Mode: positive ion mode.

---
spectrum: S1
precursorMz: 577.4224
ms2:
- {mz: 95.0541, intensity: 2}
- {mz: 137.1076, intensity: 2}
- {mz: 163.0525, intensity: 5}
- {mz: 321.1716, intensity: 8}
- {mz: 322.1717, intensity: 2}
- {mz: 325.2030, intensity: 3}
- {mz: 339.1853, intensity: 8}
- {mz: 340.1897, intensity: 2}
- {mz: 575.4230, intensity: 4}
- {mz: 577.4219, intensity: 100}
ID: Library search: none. Formula: undetermined. By mass alone: 137.1076 C8H13N2+. Eluted at 10.5 min.

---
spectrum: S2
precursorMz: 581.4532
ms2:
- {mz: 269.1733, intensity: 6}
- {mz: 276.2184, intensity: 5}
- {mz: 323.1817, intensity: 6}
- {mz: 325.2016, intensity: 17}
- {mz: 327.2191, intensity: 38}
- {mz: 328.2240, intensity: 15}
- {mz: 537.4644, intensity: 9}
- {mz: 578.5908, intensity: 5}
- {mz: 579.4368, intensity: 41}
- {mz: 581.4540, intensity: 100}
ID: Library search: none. Formula: undetermined. Eluted at 10.7 min.

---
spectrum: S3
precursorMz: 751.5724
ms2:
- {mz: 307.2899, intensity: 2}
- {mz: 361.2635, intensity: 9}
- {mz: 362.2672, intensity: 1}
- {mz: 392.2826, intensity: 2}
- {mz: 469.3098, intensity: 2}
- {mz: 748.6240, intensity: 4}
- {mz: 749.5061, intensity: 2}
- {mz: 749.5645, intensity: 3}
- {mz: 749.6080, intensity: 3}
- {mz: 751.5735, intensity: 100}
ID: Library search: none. Formula: undetermined. Eluted at 10.7 min.

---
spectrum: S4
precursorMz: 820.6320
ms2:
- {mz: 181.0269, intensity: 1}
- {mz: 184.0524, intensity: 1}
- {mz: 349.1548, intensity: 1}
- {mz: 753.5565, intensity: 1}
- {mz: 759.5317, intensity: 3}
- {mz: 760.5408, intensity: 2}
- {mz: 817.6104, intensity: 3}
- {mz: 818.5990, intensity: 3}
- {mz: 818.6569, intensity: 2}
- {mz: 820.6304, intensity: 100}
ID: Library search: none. Formula: undetermined. Eluted at 10.8 min.

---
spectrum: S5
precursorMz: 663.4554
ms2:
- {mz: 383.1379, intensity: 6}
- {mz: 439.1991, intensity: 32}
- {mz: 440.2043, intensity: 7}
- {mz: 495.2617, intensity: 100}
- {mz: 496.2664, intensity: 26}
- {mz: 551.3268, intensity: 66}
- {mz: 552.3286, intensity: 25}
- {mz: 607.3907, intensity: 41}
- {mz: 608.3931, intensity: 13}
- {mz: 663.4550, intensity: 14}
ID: The ion is C42H64O4P+. This scan alone may not settle the call. Eluted at 11.0 min.

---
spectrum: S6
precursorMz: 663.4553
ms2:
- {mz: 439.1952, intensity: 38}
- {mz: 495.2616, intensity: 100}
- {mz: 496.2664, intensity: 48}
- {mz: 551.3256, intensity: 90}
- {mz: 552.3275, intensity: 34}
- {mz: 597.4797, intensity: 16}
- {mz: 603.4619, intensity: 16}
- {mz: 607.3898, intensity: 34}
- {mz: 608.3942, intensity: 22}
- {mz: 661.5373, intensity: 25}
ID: The ion is C42H64O4P+. This scan alone may not settle the call. Eluted at 11.1 min.

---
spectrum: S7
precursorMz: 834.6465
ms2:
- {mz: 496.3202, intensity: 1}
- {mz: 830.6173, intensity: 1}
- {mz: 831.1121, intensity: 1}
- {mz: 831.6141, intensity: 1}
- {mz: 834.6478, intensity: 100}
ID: Tentative composition C47H89NNaO9+. Another ion of the same compound would help confirm this. Eluted at 11.2 min.

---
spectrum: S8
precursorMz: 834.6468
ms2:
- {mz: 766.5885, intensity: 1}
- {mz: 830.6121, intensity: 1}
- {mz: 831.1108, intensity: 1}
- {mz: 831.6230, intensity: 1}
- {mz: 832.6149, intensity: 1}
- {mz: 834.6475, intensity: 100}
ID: Tentative composition C47H89NNaO9+. Another ion of the same compound would help confirm this. Eluted at 11.2 min.

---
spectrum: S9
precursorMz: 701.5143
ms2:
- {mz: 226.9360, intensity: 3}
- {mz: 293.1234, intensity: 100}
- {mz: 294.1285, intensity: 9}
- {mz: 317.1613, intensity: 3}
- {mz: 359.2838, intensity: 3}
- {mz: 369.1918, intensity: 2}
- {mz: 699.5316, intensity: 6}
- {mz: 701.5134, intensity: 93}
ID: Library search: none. Candidate ion formulas, none certain: C38H73N2O7S+ (72% of fragment height). Eluted at 12.1 min.

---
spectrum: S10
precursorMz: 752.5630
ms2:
- {mz: 135.0917, intensity: 5}
- {mz: 203.1589, intensity: 11}
- {mz: 269.2118, intensity: 6, ann: "C16H29O3+"}
- {mz: 294.3011, intensity: 9}
- {mz: 307.2883, intensity: 19}
- {mz: 361.2647, intensity: 100}
- {mz: 362.2686, intensity: 26}
- {mz: 392.2853, intensity: 20}
- {mz: 393.2885, intensity: 6}
- {mz: 611.5412, intensity: 9, ann: "C41H71O3+"}
ID: Tentative composition C43H79NO7P+. This scan alone may not settle the call. Eluted at 12.1 min.

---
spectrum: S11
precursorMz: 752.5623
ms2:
- {mz: 121.0731, intensity: 5}
- {mz: 203.1599, intensity: 11}
- {mz: 294.3040, intensity: 12}
- {mz: 307.2884, intensity: 14}
- {mz: 361.2648, intensity: 100}
- {mz: 362.2677, intensity: 21}
- {mz: 392.2848, intensity: 24}
- {mz: 393.2878, intensity: 8}
- {mz: 466.3244, intensity: 5}
- {mz: 611.5393, intensity: 11, ann: "C41H71O3+"}
ID: Tentative composition C43H79NO7P+. This scan alone may not settle the call. Eluted at 12.1 min.

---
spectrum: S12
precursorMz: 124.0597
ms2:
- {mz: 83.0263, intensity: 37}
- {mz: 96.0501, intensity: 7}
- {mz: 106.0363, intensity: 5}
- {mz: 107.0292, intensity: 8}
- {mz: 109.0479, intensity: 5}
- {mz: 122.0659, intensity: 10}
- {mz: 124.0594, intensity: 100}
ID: Tentative composition C2H7N5Na+. This scan alone may not settle the call. Eluted at 12.2 min.

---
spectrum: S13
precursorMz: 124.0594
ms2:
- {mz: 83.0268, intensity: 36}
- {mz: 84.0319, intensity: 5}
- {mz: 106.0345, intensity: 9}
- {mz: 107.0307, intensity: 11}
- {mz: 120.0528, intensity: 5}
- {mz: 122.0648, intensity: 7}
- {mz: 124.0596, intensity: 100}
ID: Tentative composition C2H7N5Na+. This scan alone may not settle the call. Eluted at 12.2 min.

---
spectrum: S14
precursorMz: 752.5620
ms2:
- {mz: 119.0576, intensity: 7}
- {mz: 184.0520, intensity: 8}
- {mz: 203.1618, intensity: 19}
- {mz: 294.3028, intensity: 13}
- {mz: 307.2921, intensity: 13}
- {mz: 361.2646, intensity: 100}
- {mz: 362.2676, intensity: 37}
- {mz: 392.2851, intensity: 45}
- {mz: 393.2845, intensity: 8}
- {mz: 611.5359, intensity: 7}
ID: Tentative composition C43H79NO7P+. This scan alone may not settle the call. Eluted at 12.3 min.

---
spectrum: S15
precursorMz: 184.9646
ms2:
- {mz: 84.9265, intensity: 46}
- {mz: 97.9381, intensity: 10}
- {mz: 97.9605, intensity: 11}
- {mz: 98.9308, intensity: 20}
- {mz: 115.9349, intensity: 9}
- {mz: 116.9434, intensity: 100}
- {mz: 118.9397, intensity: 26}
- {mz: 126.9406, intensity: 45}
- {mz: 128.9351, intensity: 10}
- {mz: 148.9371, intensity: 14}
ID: Likely inorganic or metal-containing ion. Eluted at 12.3 min.

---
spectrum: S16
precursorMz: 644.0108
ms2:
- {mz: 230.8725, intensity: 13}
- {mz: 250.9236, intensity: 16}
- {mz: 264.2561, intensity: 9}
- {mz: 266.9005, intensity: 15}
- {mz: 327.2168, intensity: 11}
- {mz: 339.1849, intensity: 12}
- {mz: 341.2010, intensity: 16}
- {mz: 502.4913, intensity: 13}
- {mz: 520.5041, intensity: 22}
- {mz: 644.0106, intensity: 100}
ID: Likely inorganic or metal-containing ion. This scan alone may not settle the call. Eluted at 12.4 min.

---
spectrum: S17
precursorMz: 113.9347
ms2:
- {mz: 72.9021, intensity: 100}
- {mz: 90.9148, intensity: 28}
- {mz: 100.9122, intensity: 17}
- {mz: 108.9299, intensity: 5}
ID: Likely inorganic or metal-containing ion. Eluted at 12.5 min.

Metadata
Species: Sarcophyton glaucum
Mass spectrometer: maXis
Preparation in this study: Dried coral extracted with dichloromethane-methanol (1:1); internal standard added; reverse-phase C18 LC, ESI positive, maXis QTOF.
Extract: dichloromethane-methanol (1:1)
Method: C18 reverse phase, ESI positive, maXis
Genotype: clade D
Latitude and longitude as deposited: 7.54 N, 134.47 E
Material: soft coral tissue, dried
Project: Sarcophyton coral samples from Palau
Tags: coral
Repository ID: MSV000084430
